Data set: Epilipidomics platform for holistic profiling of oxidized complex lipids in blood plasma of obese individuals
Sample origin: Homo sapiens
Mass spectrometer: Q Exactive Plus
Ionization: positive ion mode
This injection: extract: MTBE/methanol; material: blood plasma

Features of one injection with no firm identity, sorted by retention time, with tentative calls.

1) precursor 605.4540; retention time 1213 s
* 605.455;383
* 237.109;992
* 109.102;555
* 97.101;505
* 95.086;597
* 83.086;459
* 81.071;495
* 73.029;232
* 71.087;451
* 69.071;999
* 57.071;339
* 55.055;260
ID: By mass alone: 109.102 C8H13+, 97.101 C7H13+, 95.086 C7H11+, 83.086 C6H11+, 81.071 C6H9+, 69.071 C5H9+.

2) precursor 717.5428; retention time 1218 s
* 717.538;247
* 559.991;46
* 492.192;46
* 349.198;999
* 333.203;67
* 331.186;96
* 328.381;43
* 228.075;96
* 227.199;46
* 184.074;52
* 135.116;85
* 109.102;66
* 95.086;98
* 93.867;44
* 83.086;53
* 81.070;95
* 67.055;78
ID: Ion formula probably C45H74NaO5+.

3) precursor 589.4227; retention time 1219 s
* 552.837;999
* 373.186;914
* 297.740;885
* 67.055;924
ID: Ion formula probably C32H62O7P+. A better scan would help confirm this.

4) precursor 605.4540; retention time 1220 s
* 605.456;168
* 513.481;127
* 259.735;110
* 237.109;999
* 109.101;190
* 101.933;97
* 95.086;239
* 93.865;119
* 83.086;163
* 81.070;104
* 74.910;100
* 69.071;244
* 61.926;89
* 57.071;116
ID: By mass alone: 109.101 C8H13+, 95.086 C7H11+, 83.086 C6H11+, 81.070 C6H9+.

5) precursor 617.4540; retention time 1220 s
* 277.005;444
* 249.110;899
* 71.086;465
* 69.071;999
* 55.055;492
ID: Tentatively the lipid PA 31:0 (C34H67O8P, [M+H-H2O]+).

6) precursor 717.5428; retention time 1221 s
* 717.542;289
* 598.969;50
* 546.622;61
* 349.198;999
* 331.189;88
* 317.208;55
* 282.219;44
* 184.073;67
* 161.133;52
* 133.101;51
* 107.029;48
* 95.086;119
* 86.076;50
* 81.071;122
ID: Ion formula probably C45H74NaO5+.

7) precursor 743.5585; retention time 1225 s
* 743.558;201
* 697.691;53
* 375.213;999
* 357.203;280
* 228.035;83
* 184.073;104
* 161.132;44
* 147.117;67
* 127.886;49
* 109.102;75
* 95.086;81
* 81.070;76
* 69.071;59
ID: By mass alone: 147.117 C11H15+, 109.102 C8H13+, 95.086 C7H11+, 81.070 C6H9+.

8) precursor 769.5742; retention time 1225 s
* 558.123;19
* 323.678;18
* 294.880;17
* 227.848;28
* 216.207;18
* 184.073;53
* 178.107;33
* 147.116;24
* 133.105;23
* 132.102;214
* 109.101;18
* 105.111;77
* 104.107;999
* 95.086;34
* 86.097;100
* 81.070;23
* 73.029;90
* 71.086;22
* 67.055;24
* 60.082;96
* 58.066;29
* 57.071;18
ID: By mass alone: 104.107 C5H14NO+, 86.097 C5H12N+, 73.029 C3H5O2+. Often a marker: 104.107 (choline); isomers are possible.

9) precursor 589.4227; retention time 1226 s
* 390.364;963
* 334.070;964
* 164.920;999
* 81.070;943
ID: Ion formula probably C32H62O7P+. A better scan would help confirm this.

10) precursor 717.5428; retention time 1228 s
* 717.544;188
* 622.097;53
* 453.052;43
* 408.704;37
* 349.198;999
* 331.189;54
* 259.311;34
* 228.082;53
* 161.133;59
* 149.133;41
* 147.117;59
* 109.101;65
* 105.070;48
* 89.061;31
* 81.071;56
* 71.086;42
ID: Ion formula probably C45H74NaO5+.

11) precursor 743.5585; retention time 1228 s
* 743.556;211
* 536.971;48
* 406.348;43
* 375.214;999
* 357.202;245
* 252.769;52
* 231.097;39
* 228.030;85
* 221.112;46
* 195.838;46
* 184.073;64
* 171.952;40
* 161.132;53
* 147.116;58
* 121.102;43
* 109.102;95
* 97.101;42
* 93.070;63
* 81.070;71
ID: By mass alone: 109.102 C8H13+, 93.070 C7H9+, 81.070 C6H9+.

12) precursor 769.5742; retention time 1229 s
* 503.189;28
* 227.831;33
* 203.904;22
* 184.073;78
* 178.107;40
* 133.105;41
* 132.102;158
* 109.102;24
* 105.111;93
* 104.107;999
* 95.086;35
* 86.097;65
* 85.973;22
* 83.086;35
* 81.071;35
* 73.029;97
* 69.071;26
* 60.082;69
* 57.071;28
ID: By mass alone: 104.107 C5H14NO+, 86.097 C5H12N+, 73.029 C3H5O2+. Often a marker: 104.107 (choline); isomers are possible.

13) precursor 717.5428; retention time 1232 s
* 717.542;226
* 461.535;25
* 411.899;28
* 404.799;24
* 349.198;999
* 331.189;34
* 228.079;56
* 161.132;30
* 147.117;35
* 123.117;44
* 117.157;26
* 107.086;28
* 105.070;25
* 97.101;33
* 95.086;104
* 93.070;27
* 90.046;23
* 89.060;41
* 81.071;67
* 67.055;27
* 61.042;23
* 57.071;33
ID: Ion formula probably C45H74NaO5+.

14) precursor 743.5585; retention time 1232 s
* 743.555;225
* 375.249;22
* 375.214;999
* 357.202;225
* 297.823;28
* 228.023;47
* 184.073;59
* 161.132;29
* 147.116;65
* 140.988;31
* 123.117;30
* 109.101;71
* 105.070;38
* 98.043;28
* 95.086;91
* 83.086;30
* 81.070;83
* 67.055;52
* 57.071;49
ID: By mass alone: 109.101 C8H13+, 95.086 C7H11+, 81.070 C6H9+, 67.055 C5H7+.

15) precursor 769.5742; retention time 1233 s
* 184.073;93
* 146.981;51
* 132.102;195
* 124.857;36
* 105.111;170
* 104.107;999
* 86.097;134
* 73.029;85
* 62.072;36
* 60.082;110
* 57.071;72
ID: By mass alone: 104.107 C5H14NO+, 86.097 C5H12N+, 73.029 C3H5O2+. Often a marker: 104.107 (choline); isomers are possible.
